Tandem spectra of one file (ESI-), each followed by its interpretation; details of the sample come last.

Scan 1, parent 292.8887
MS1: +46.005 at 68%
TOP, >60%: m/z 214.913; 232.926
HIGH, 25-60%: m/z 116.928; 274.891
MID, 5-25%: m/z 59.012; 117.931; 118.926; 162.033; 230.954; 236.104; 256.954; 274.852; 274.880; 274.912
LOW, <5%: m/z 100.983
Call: Reads as inorganic or metal-containing ion. Elutes at 492 s. CE 30.

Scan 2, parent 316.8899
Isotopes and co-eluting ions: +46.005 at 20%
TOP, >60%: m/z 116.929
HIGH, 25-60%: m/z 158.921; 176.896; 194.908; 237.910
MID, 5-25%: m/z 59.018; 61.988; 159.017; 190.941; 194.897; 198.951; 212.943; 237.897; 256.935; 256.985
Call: Reads as inorganic or metal-containing ion. A better scan would help confirm this. Elutes at 479 s. CE 30.

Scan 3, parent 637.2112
TOP, >60%: m/z 577.195 [C28H33O13- (C2H4O2 lost)]
MID, 5-25%: m/z 415.141
Call: Best ion formula, uncertain: C30H37O15-. Elutes at 482 s. CE 30.

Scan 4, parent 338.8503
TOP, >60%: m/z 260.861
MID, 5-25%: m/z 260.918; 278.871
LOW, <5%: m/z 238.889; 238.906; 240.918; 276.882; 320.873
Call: Reads as inorganic or metal-containing ion. The spectrum may be mixed. Elutes at 522 s. CE 30.

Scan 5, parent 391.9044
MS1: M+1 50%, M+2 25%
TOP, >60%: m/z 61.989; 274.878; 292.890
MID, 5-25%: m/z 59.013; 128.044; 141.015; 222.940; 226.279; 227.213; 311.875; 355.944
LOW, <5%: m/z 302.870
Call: Reads as inorganic or metal-containing ion. Elutes at 517 s. CE 30.

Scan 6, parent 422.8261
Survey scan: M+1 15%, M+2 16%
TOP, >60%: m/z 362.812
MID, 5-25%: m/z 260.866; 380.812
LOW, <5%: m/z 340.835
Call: Reads as inorganic or metal-containing ion. Elutes at 477 s. CE 30.

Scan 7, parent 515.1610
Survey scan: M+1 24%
TOP, >60%: m/z 515.161 [C20H27N4O12- precursor]
HIGH, 25-60%: m/z 128.035 [C5H6NO3-]; 239.066 [C10H11N2O5-]; 497.150 [C20H25N4O11- (H2O lost)]
LOW, <5%: m/z 257.076; 350.098 [C15H16N3O7-]; 368.109 [C15H18N3O8-]; 386.120 [C15H20N3O9-]; 479.143 [C20H23N4O10- (2 H2O lost)]
Call: Likely formula C20H28N4O12 ([M-H]-, ion C20H27N4O12-). Elutes at 475 s. CE 30.
Chance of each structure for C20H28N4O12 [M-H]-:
13% O=C(O)CCC(NC(=O)C(CCC(=O)O)NC(=O)C(CCC(=O)O)NC(=O)C1CCC(=O)N1)C(=O)O (in silico)
7% O=C(O)CCC1NC(=O)C(CCC(=O)O)NC(=O)C(CCC(=O)O)NC(=O)C(CCC(=O)O)NC1=O (in silico)
80% not listed

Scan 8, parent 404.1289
TOP, >60%: m/z 128.034 [C5H6NO3-]; 146.050
HIGH, 25-60%: m/z 239.071; 257.072
MID, 5-25%: m/z 195.077 [C9H11N2O3-]; 231.097 [C9H15N2O5-]
Call: Best ion formula, uncertain: C15H22N3O10-. Elutes at 472 s. CE 30.

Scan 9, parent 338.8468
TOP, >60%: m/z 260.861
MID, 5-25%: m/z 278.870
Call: Reads as inorganic or metal-containing ion. The spectrum may be mixed. Elutes at 509 s. CE 30.

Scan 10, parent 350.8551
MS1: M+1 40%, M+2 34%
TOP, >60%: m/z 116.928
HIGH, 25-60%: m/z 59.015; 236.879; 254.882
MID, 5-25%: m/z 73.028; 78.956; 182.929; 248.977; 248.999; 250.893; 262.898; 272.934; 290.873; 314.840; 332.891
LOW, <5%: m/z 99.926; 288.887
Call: Reads as inorganic or metal-containing ion. Elutes at 515 s. CE 30.

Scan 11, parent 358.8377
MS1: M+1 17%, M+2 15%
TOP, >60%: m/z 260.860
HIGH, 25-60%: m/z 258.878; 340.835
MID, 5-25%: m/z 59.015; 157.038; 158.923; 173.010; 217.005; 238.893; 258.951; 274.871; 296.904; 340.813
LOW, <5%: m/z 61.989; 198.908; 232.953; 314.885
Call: Reads as inorganic or metal-containing ion. A better scan would help confirm this. Elutes at 509 s. CE 30.

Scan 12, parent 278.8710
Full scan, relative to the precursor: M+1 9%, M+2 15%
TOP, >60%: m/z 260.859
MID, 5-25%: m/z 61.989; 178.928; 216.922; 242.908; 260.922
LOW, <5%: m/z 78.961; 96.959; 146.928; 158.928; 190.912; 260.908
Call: Reads as inorganic or metal-containing ion. Elutes at 507 s. CE 30.

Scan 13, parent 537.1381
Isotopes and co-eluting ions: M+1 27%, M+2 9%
TOP, >60%: m/z 537.139 [C20H26N4NaO12- precursor]
HIGH, 25-60%: m/z 279.057
MID, 5-25%: m/z 408.094; 519.128
LOW, <5%: m/z 128.036 [C5H6NO3-]; 390.094; 408.129; 475.143 [C19H24N4NaO9- (CH2O3 lost)]; 475.220; 493.133; 501.093; 501.123; 519.106
Call: Best ion formula, uncertain: C20H26N4NaO12-. This ion alone may not settle the call. Elutes at 472 s. CE 30.

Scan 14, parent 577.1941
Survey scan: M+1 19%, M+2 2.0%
TOP, >60%: m/z 577.199 [C21H37O18- precursor]
HIGH, 25-60%: m/z 415.146 [C15H27O13-]
LOW, <5%: m/z 119.036 [C4H7O4-]; 161.046 [C6H9O5-]; 179.055 [C6H11O6-]; 253.093 [C9H17O8-]; 323.090; 383.119 [C14H23O12-]; 397.135; 517.233; 558.861; 575.369
Call: Best ion formula, uncertain: C21H37O18-. Elutes at 482 s. CE 30.

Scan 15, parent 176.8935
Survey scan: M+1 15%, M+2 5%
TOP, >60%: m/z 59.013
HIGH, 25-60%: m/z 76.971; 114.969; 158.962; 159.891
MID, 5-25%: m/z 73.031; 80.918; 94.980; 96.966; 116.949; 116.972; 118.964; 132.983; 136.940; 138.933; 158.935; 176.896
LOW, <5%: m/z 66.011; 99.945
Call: Reads as inorganic or metal-containing ion. Elutes at 464 s. CE 30.

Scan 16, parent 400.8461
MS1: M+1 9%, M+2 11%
TOP, >60%: m/z 340.829 [C8H3Cl6O2- (C2H4O2 lost)]
MID, 5-25%: m/z 260.863 [C7H2Cl5-]
Call: Best ion formula, uncertain: C10H7Cl6O4-. Elutes at 477 s. CE 30.
Chance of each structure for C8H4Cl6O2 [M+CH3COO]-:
46% O=C(O)C1CC2(Cl)C(Cl)=C(Cl)C1(Cl)C2(Cl)Cl
54% not listed

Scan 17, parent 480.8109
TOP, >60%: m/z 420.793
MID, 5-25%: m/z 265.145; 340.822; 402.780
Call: Reads as inorganic or metal-containing ion. Elutes at 495 s. CE 30.

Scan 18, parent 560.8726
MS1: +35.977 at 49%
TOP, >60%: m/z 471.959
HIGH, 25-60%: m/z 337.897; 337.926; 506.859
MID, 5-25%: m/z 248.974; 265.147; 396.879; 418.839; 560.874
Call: Reads as inorganic or metal-containing ion. Elutes at 494 s. CE 30.

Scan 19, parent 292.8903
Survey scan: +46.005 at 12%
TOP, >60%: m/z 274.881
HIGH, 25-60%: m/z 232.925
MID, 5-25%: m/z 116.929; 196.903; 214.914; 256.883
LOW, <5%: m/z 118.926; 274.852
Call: Reads as inorganic or metal-containing ion. Elutes at 582 s. CE 30.

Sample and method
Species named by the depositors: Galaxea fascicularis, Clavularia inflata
Acquired on: ABI Sciex 6600 TripleTOF
Study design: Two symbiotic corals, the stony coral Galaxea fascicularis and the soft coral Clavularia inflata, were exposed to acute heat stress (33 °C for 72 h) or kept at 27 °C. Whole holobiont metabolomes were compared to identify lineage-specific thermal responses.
Run details: time: 72 h; method: HILIC, negative mode; treatment: heat stress (33 °C); material: whole coral holobiont; chromatography: HILIC; ACQUITY UPLC BEH Amide (100 x 2.1mm,1.7um)
Title: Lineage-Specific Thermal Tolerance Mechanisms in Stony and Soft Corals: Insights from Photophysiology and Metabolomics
